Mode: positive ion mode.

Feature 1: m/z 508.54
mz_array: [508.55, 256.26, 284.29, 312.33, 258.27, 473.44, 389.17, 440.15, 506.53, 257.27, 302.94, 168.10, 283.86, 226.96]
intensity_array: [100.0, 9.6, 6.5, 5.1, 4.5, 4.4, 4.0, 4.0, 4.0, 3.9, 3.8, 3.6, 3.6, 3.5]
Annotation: Ion formula probably C34H70NO+. This scan alone may not settle the call. Retention 712 s.

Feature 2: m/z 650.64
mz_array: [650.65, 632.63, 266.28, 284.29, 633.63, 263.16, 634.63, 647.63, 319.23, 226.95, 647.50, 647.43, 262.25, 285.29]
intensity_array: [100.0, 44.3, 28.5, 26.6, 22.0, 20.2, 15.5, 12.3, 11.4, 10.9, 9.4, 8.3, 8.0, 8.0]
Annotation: C42H84NO3+; most likely C42H83NO3 as [M+H]+. No structure assigned. Retention 647 s.

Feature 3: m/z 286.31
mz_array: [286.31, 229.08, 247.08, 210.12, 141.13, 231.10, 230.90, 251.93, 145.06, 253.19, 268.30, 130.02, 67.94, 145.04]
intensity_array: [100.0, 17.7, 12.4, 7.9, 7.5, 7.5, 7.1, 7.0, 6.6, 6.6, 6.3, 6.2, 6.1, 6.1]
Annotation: Ion formula probably C18H40NO+. This scan alone may not settle the call. Retention 386 s.

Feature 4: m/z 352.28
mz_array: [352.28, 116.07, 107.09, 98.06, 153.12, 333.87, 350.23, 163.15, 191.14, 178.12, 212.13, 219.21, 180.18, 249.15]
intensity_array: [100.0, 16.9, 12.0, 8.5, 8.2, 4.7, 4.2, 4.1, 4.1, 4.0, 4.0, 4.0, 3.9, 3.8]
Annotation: Ion formula probably C19H39NNaO3+. This ion alone may not settle the call. Retention 416 s.

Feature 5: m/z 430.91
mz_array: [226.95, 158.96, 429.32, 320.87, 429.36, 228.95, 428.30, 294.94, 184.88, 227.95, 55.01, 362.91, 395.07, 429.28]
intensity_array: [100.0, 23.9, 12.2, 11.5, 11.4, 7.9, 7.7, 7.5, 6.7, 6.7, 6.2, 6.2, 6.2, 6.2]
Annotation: Reads as inorganic or metal-containing ion. Confidence 0.80. Retention 665 s.

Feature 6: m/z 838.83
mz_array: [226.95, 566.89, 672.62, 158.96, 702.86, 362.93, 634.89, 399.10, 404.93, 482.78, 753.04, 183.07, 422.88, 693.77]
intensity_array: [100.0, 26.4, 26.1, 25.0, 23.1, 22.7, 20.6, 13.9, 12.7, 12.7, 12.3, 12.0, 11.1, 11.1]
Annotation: Likely salt cluster ion: C12H8O20F6Na11+. This scan alone may not settle the call. Confidence 0.59. Retention 639 s.

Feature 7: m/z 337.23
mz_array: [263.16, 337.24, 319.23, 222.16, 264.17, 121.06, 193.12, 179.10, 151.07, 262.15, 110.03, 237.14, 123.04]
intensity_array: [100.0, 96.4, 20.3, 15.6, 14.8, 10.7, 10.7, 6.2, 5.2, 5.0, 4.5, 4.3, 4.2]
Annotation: Tentatively the lipid FA 18:1;O2 (C18H34O4, [M+Na]+). Confidence 0.57. Retention 433 s.

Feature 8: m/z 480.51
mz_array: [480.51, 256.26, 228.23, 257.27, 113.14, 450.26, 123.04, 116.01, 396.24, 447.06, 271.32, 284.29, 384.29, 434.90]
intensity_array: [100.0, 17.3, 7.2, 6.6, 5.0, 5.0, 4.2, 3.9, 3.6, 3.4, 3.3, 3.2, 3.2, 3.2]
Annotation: Ion formula probably C32H66NO+. This scan alone may not settle the call. Retention 718 s.

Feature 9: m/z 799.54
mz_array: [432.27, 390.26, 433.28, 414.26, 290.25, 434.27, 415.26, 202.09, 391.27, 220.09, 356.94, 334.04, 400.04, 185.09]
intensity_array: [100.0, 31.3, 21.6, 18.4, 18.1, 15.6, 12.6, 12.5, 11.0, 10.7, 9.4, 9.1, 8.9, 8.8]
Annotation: Ion formula probably C42H75N2O12+. This ion alone may not settle the call. Confidence 0.78. Retention 310 s.

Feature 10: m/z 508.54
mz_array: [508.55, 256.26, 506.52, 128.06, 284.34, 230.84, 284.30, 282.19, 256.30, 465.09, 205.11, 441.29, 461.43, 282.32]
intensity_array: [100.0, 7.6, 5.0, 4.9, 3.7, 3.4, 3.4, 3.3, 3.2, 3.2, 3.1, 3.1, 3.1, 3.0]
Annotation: Ion formula probably C34H70NO+. This scan alone may not settle the call. Retention 711 s.

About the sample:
Organism: Cyanobacteria
Instrument: maXis
Preparation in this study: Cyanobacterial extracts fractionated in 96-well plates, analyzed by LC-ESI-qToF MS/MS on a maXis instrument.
Method: LC-ESI-qToF MS/MS, maXis
Project: Cyanobacteria
Repository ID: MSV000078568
